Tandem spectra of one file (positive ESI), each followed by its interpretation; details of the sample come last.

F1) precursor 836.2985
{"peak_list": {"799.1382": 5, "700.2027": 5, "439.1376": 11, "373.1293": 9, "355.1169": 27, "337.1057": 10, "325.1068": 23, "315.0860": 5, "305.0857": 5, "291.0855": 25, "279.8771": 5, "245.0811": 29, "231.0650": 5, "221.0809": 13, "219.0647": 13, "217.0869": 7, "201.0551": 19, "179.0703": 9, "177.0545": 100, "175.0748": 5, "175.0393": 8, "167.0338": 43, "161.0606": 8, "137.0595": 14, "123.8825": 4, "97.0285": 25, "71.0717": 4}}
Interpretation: Ion C39H50NO19+, likely [M+NH4]+ of C39H46O19; structure open. Confidence 0.82. Retention time: 276 s.
Fragment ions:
m/z 97.0285 C5H5O2+
m/z 137.0595 C8H9O2+
m/z 161.0606 C10H9O2+
m/z 167.0338 C8H7O4+
m/z 175.0393 C10H7O3+
m/z 175.0748 C11H11O2+
m/z 177.0545 C10H9O3+
m/z 179.0703 C10H11O3+
m/z 201.0551 C12H9O3+
m/z 217.0869 C13H13O3+
m/z 219.0647 C12H11O4+
m/z 221.0809 C12H13O4+
m/z 231.0650 C13H11O4+
m/z 245.0811 C14H13O4+
m/z 291.0855 C15H15O6+
m/z 305.0857 C12H17O9+
m/z 315.0860 C17H15O6+
m/z 325.1068 C19H17O5+
m/z 337.1057 C20H17O5+
m/z 355.1169 C20H19O6+
m/z 373.1293 C20H21O7+
m/z 439.1376 C24H23O8+

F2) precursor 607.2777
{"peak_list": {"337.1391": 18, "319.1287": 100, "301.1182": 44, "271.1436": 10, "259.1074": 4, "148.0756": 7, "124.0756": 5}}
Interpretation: Tentative composition C32H39N4O8+. Confidence 0.66. Retention time: 281 s.
Fragment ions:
m/z 124.0756 C7H10NO+
m/z 148.0756 C9H10NO+
m/z 271.1436 C16H19N2O2+
m/z 301.1182 C16H17N2O4+
m/z 319.1287 C16H19N2O5+
m/z 337.1391 C16H21N2O6+

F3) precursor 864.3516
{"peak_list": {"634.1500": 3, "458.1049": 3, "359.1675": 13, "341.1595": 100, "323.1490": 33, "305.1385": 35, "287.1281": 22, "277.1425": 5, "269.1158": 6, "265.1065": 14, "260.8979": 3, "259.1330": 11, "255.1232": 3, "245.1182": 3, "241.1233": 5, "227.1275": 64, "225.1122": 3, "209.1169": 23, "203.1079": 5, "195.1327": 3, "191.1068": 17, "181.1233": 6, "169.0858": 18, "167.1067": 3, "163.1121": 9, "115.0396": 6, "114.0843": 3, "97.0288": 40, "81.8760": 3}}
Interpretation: Fragments with one fitting formula: 163.1121 C11H15O+, 115.0396 C5H7O3+, 97.0288 C5H5O2+. Retention time: 286 s.

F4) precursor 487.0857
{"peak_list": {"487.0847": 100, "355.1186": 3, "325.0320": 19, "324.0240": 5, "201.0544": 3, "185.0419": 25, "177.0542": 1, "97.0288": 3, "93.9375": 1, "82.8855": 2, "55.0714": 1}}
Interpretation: [M+Na]+ of C21H20O12; a weak lead is Hyperoside, O=c1c(OC2OC(CO)C(O)C(O)C2O)c(-c2ccc(O)c(O)c2)oc2cc(O)cc(O)c12 or something close to it. Likely class: Flavonoids. Confidence 0.64. Retention time: 274 s.
Fragment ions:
m/z 97.0288 C5H5O2+
m/z 177.0542 C10H9O3+
m/z 185.0419 C6H10NaO5+
m/z 201.0544 C12H9O3+
m/z 324.0240 C15H9NaO7+•
m/z 325.0320 C15H10NaO7+ loss of C6H10O5
m/z 487.0847 precursor
Chance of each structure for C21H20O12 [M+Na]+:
Hyperoside, O=c1c(OC2OC(CO)C(O)C(O)C2O)c(-c2ccc(O)c(O)c2)oc2cc(O)cc(O)c12, p=0.64
Isoquercitroside, O=c1c(OC2OC(C(O)CO)C(O)C2O)c(-c2ccc(O)c(O)c2)oc2cc(O)cc(O)c12, p=0.08
none of these, p=0.28

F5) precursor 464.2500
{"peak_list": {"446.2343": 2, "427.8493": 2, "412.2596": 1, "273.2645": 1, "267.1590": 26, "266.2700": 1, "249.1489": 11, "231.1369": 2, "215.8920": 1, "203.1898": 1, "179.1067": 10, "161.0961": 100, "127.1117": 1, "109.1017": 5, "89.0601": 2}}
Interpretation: Ion C21H38NO10+, likely [M+NH4]+ of C21H34O10; structure open. A better scan would help confirm this. Confidence 0.86. Retention time: 278 s.
Fragment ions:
m/z 109.1017 C8H13+
m/z 161.0961 C11H13O+
m/z 179.1067 C11H15O2+
m/z 249.1489 C15H21O3+
m/z 267.1590 C15H23O4+ loss of C6H15NO6

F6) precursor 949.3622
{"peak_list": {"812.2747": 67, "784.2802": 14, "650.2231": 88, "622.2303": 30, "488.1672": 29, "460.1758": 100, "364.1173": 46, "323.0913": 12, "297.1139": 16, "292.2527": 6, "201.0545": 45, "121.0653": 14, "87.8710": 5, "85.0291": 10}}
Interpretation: Fragments with one fitting formula: 121.0653 C8H9O+, 85.0291 C4H5O2+. Retention time: 281 s.

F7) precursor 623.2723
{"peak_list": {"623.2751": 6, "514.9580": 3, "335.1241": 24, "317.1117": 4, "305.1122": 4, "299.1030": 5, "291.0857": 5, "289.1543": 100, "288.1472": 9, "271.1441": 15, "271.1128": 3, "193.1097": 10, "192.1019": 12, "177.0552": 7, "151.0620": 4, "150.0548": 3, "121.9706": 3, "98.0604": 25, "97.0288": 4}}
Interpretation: Ion C32H39N4O9+, likely [M+H]+ of C32H38N4O9; structure open. A better scan would help confirm this. Confidence 0.75. Retention time: 283 s.
Fragment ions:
m/z 98.0604 C5H8NO+
m/z 177.0552 C10H9O3+
m/z 192.1019 C11H14NO2+
m/z 193.1097 C11H15NO2+•
m/z 271.1441 C16H19N2O2+
m/z 289.1543 C16H21N2O3+
m/z 291.0857 C15H15O6+
m/z 299.1030 C16H15N2O4+
m/z 305.1122 C15H17N2O5+
m/z 335.1241 C16H19N2O6+
m/z 623.2751 precursor

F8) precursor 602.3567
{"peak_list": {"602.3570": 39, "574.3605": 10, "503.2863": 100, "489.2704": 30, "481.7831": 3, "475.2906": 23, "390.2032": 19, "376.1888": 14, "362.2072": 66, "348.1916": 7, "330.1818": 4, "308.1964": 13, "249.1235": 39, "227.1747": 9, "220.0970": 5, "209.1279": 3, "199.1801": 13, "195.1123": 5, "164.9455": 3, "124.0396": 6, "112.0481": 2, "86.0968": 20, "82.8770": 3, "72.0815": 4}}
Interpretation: Tentative composition C31H48N5O7+. Confidence 0.51. Retention time: 288 s.
Fragment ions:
m/z 86.0968 C5H12N+
m/z 124.0396 C6H6NO2+
m/z 195.1123 C10H15N2O2+
m/z 199.1801 C11H23N2O+
m/z 220.0970 C12H14NO3+
m/z 227.1747 C12H23N2O2+
m/z 249.1235 C13H17N2O3+
m/z 308.1964 C16H26N3O3+
m/z 330.1818 C18H24N3O3+
m/z 348.1916 C18H26N3O4+
m/z 362.2072 C19H28N3O4+
m/z 390.2032 C20H28N3O5+
m/z 475.2906 C25H39N4O5+ loss of C6H9NO2
m/z 489.2704 C25H37N4O6+ loss of C6H11NO
m/z 503.2863 C26H39N4O6+ loss of C5H9NO
m/z 574.3605 C30H48N5O6+ loss of CO
m/z 602.3570 precursor

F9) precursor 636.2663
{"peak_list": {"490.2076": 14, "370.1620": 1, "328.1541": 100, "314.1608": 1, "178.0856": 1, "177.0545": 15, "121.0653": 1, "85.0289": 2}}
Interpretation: Neutral losses: C6H10O4 to 490.2076. Candidate ion formulas, none certain: C31H42NO13+ (100% of fragment height). Retention time: 271 s.

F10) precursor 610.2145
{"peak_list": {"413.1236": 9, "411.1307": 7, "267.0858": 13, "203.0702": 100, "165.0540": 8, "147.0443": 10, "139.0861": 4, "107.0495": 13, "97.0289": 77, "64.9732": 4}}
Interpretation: Ion C28H36NO14+, likely [M+NH4]+ of C28H32O14; structure open. Confidence 0.86. Retention time: 286 s.
Fragment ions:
m/z 97.0289 C5H5O2+
m/z 107.0495 C7H7O+
m/z 147.0443 C9H7O2+
m/z 165.0540 C9H9O3+
m/z 203.0702 C12H11O3+
m/z 267.0858 C13H15O6+
m/z 411.1307 C19H23O10+ loss of C9H13NO4
m/z 413.1236 C22H21O8+ loss of C6H15NO6

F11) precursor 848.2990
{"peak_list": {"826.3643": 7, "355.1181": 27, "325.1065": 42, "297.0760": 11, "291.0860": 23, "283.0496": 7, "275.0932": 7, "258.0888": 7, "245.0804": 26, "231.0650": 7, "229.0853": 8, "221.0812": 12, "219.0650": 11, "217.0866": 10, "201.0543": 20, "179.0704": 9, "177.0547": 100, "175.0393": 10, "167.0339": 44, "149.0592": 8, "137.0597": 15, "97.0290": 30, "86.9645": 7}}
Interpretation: Tentative composition C38H51NNaO19+. Another ion of the same compound would help confirm this. Confidence 0.50. Retention time: 287 s.
Fragment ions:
m/z 97.0290 C5H5O2+
m/z 137.0597 C8H9O2+
m/z 149.0592 C9H9O2+
m/z 167.0339 C8H7O4+
m/z 175.0393 C10H7O3+
m/z 177.0547 C10H9O3+
m/z 179.0704 C10H11O3+
m/z 201.0543 C12H9O3+
m/z 217.0866 C13H13O3+
m/z 219.0650 C12H11O4+
m/z 221.0812 C12H13O4+
m/z 229.0853 C14H13O3+
m/z 231.0650 C13H11O4+
m/z 245.0804 C14H13O4+
m/z 258.0888 C16H13NNaO+
m/z 291.0860 C15H15O6+
m/z 297.0760 C17H13O5+
m/z 355.1181 C20H19O6+

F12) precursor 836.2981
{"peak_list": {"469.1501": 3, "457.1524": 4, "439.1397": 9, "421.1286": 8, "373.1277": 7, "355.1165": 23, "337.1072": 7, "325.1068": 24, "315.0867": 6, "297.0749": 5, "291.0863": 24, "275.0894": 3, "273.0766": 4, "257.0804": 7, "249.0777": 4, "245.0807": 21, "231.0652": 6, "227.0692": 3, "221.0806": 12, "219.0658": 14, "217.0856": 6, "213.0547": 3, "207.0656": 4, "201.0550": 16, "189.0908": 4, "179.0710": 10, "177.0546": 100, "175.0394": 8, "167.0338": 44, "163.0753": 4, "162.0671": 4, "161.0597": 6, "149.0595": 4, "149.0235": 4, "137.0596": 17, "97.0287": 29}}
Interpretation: Ion C39H50NO19+, likely [M+NH4]+ of C39H46O19; structure open. Confidence 0.82. Retention time: 275 s.
Fragment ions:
m/z 97.0287 C5H5O2+
m/z 137.0596 C8H9O2+
m/z 149.0595 C9H9O2+
m/z 161.0597 C10H9O2+
m/z 167.0338 C8H7O4+
m/z 175.0394 C10H7O3+
m/z 177.0546 C10H9O3+
m/z 179.0710 C10H11O3+
m/z 201.0550 C12H9O3+
m/z 207.0656 C11H11O4+
m/z 217.0856 C13H13O3+
m/z 219.0658 C12H11O4+
m/z 221.0806 C12H13O4+
m/z 231.0652 C13H11O4+
m/z 245.0807 C14H13O4+
m/z 257.0804 C15H13O4+
m/z 291.0863 C15H15O6+
m/z 297.0749 C17H13O5+
m/z 315.0867 C17H15O6+
m/z 325.1068 C19H17O5+
m/z 337.1072 C20H17O5+
m/z 355.1165 C20H19O6+
m/z 373.1277 C20H21O7+
m/z 421.1286 C24H21O7+
m/z 439.1397 C24H23O8+

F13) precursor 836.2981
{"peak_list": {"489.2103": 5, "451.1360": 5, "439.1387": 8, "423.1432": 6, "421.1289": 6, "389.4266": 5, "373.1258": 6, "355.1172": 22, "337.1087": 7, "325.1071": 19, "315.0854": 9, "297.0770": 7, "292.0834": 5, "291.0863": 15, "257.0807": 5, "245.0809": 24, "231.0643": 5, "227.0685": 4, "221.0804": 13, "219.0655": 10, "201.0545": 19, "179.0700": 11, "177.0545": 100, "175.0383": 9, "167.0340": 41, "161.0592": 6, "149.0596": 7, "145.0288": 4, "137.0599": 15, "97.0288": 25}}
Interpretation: Ion C39H50NO19+, likely [M+NH4]+ of C39H46O19; structure open. Confidence 0.82. Retention time: 274 s.
Fragment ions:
m/z 97.0288 C5H5O2+
m/z 137.0599 C8H9O2+
m/z 149.0596 C9H9O2+
m/z 161.0592 C10H9O2+
m/z 167.0340 C8H7O4+
m/z 175.0383 C10H7O3+
m/z 177.0545 C10H9O3+
m/z 179.0700 C10H11O3+
m/z 201.0545 C12H9O3+
m/z 219.0655 C12H11O4+
m/z 221.0804 C12H13O4+
m/z 231.0643 C13H11O4+
m/z 245.0809 C14H13O4+
m/z 257.0807 C15H13O4+
m/z 291.0863 C15H15O6+
m/z 292.0834 C14H14NO6+
m/z 297.0770 C17H13O5+
m/z 315.0854 C17H15O6+
m/z 325.1071 C19H17O5+
m/z 337.1087 C20H17O5+
m/z 355.1172 C20H19O6+
m/z 421.1289 C24H21O7+
m/z 423.1432 C24H23O7+
m/z 439.1387 C24H23O8+
m/z 489.2103 C26H33O9+

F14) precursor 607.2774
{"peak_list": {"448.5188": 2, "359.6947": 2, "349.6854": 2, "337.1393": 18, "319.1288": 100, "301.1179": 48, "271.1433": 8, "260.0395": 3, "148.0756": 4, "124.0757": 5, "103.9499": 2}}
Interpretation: Tentative composition C32H39N4O8+. Confidence 0.66. Retention time: 289 s.
Fragment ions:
m/z 124.0757 C7H10NO+
m/z 148.0756 C9H10NO+
m/z 271.1433 C16H19N2O2+
m/z 301.1179 C16H17N2O4+
m/z 319.1288 C16H19N2O5+
m/z 337.1393 C16H21N2O6+

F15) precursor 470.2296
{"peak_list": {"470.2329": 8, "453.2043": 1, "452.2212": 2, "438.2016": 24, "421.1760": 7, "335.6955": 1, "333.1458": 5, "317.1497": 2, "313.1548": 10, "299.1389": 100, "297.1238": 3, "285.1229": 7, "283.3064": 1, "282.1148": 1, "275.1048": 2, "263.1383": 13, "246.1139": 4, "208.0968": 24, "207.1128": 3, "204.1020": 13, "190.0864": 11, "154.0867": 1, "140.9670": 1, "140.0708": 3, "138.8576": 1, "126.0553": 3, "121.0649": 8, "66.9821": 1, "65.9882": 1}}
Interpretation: Ion C25H32N3O6+, likely [M+H]+ of C25H31N3O6; structure open. Confidence 0.74. Retention time: 284 s.
Fragment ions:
m/z 121.0649 C8H9O+
m/z 190.0864 C11H12NO2+
m/z 204.1020 C12H14NO2+
m/z 208.0968 C11H14NO3+
m/z 246.1139 C14H16NO3+
m/z 263.1383 C14H19N2O3+
m/z 285.1229 C16H17N2O3+ loss of C9H15NO3
m/z 299.1389 C17H19N2O3+ loss of C8H13NO3
m/z 313.1548 C18H21N2O3+ loss of C7H11NO3
m/z 333.1458 C17H21N2O5+ loss of C8H11NO
m/z 421.1760 C24H25N2O5+ loss of CH7NO
m/z 438.2016 C24H28N3O5+ loss of CH4O
m/z 470.2329 precursor

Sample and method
Species: Cereus peruvianus
MS platform: Orbitrap Fusion
Setting: botanical garden, adult live plants
Material: leaf
Study: UM Matthaei botanical garden & Herbarium
